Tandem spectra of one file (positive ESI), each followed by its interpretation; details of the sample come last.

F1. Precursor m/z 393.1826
# weak [≤ 5 %]
93.0702 [C7H9+],105.0698 [C8H9+],135.1172 [C10H15+],147.1172 [C11H15+],325.1794 [C21H25O3+],335.1607,363.1945
# medium [5–25 %]
81.0701 [C6H9+],95.0856 [C7H11+],107.0857 [C8H11+],109.1009 [C8H13+],119.0853 [C9H11+],121.1014 [C9H13+],123.1167 [C9H15+],133.1007 [C10H13+],145.0050 [C6H6ClO2+],145.0647 [C10H9O+],149.1333 [C11H17+],163.1481 [C12H19+],173.0000 [C7H6ClO3+],173.0596 [C11H9O2+],174.0673,175.1484 [C13H19+],179.0697 [C10H11O3+],189.1638 [C14H21+],197.0368,199.0156 [C9H8ClO3+],200.9951 [C8H6ClO4+],203.0103 [C8H8ClO4+],209.0369,237.0321 [C12H10ClO3+],313.1799 [C20H25O3+],333.1624 [C20H26ClO2+],361.1576 [C21H26ClO3+]
# strong [> 25 %]
137.1324,393.1831 [precursor]
Interpretation: Likely formula C22H29ClO4 ([M+H]+, ion C22H30ClO4+). Retention time: 13.1 min.

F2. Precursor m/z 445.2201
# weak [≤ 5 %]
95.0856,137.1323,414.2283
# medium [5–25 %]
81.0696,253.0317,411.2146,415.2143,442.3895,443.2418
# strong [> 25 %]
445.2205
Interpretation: Ion formula probably C23H34NaO7+. Retention time: 13.1 min.

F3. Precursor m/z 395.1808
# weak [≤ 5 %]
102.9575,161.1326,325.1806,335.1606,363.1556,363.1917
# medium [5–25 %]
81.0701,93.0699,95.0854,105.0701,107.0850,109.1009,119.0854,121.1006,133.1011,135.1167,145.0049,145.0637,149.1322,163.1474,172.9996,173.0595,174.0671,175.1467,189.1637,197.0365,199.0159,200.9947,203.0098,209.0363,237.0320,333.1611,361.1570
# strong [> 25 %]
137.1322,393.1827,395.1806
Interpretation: Low-mass fragments fit 149.1322 C11H17+, 135.1167 C10H15+, 133.1011 C10H13+, 119.0854 C9H11+, 109.1009 C8H13+, 105.0701 C8H9+, 95.0854 C7H11+, 93.0699 C7H9+, 81.0701 C6H9+. No formula scored well. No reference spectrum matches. Retention time: 13.1 min.

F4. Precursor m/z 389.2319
# medium [5–25 %]
81.0700 [C6H9+],93.0697 [C7H9+],95.0856 [C7H11+],105.0698 [C8H9+],107.0855 [C8H11+],109.1011 [C8H13+],119.0850 [C9H11+],121.1010 [C9H13+],123.1168 [C9H15+],133.1011 [C10H13+],135.1168 [C10H15+],137.0229 [C7H5O3+],137.1324,163.0388 [C9H7O3+],163.1478 [C12H19+],167.0336 [C8H7O4+],169.0497 [C8H9O4+],173.0593 [C11H9O2+],177.1637,179.0702 [C10H11O3+],181.0488 [C9H9O4+],189.0546 [C11H9O3+],189.1633 [C14H21+],191.1791 [C14H23+],195.0649 [C10H11O4+],197.0446 [C9H9O5+],199.0601 [C9H11O5+],205.0854 [C12H13O3+],297.1851 [C20H25O2+],307.1695 [C21H23O2+],326.1832,358.2100
# strong [> 25 %]
201.0547 [C12H9O3+],325.1798 [C21H25O3+],357.2061 [C22H29O4+],389.2323 [precursor]
Interpretation: Likely formula C23H32O5 ([M+H]+, ion C23H33O5+). Retention time: 13.1 min.

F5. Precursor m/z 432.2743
# weak [≤ 5 %]
81.0697,105.0695,107.0856,115.0581,119.0853,121.1009,149.0232,163.0391 [C9H7O3+],173.0593,177.1635,189.1641 [C14H21+],243.1013,297.1855,307.1695,339.1967,358.2102
# medium [5–25 %]
95.0855 [C7H11+],109.1010 [C8H13+],123.1169 [C9H15+],135.1168 [C10H15+],137.1322,169.0493 [C8H9O4+],189.0551 [C11H9O3+],191.1791 [C14H23+],195.0649 [C10H11O4+],197.0446 [C9H9O5+],199.0601 [C9H11O5+],201.0549 [C12H9O3+],219.0647 [C12H11O4+],325.1802,390.2361,400.2493 [C24H34NO4+]
# strong [> 25 %]
114.0549 [C5H8NO2+],357.2063 [C22H29O4+],389.2325 [C23H33O5+],432.2746 [precursor]
Interpretation: Ion formula probably C25H38NO5+. Retention time: 13.2 min.

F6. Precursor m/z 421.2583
# weak [≤ 5 %]
121.1013,123.1168,163.0392,215.0704,307.1694,391.2388
# medium [5–25 %]
95.0855 [C7H11+],137.1323,163.1479 [C12H19+],189.0545 [C11H9O3+],201.0544 [C12H9O3+],205.0858 [C12H13O3+],325.1797 [C21H25O3+],404.2516
# strong [> 25 %]
389.2324 [C23H33O5+],390.2360,403.2479 [C24H35O5+]
Interpretation: Likely formula C24H36O6 ([M+H]+, ion C24H37O6+). Retention time: 13.2 min.
Possible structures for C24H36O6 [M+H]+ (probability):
0.10 C=CCC=CCC=CCCCCCCCC(C(=O)OC)C(=O)C(=CC(=O)OC)OC
0.90 other

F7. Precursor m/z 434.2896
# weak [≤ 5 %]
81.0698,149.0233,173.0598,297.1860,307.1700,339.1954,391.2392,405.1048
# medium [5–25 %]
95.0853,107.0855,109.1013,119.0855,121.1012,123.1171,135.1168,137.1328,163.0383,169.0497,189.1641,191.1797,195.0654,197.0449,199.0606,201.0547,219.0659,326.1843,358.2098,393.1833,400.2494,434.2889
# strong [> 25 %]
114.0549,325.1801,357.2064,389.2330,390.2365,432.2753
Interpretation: Losses from the precursor: C2H7N to 389.2330. Ranked ion formulas (unconfirmed): C25H40NO5+, score 0.72. Assuming C25H40NO5+: fragment formulas: 400.2494 C24H34NO4+, 389.2330 C23H33O5+, 357.2064 C22H29O4+, 339.1954 C22H27O3+, 219.0659 C12H11O4+, 201.0547 C12H9O3+, 199.0606 C9H11O5+, 197.0449 C9H9O5+, 195.0654 C10H11O4+, 191.1797 C14H23+, 189.1641 C14H21+, 173.0598 C11H9O2+, 169.0497 C8H9O4+, 163.0383 C9H7O3+, 149.0233 C8H5O3+, 135.1168 C10H15+, 123.1171 C9H15+, 121.1012 C9H13+, 119.0855 C9H11+, 114.0549 C5H8NO2+, 109.1013 C8H13+, 107.0855 C8H11+, 95.0853 C7H11+, 81.0698 C6H9+. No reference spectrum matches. Retention time: 13.2 min.

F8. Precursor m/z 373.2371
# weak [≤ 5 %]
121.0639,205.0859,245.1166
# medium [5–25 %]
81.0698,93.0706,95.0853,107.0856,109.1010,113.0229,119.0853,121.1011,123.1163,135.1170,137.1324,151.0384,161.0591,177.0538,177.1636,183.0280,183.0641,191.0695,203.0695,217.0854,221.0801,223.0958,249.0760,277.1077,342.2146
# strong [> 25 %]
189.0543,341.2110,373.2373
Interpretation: Losses from the precursor: CH4O to 341.2110. Ranked ion formulas (unconfirmed): C23H33O4+, score 0.61. Assuming C23H33O4+: peaks explained: 341.2110 C22H29O3+, 245.1166 C15H17O3+, 223.0958 C12H15O4+, 221.0801 C12H13O4+, 217.0854 C13H13O3+, 205.0859 C12H13O3+, 203.0695 C12H11O3+, 191.0695 C11H11O3+, 189.0543 C11H9O3+, 183.0641 C9H11O4+, 177.0538 C10H9O3+, 161.0591 C10H9O2+, 151.0384 C8H7O3+, 135.1170 C10H15+, 123.1163 C9H15+, 121.1011 C9H13+, 121.0639 C8H9O+, 119.0853 C9H11+, 113.0229 C5H5O3+, 109.1010 C8H13+, 107.0856 C8H11+, 95.0853 C7H11+, 93.0706 C7H9+, 81.0698 C6H9+. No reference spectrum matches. Retention time: 13.2 min.

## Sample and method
Organism: Ircinia (sponge)
Sample: method: C18 reversed phase, positive ESI, Bruker ImpactII Qq-TOF; extract: dichloromethane-methanol (1:1); setting: Solomon Islands; material: frozen sponge tissue
Project: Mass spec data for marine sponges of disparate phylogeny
Tags: Marine sponge, Natural products
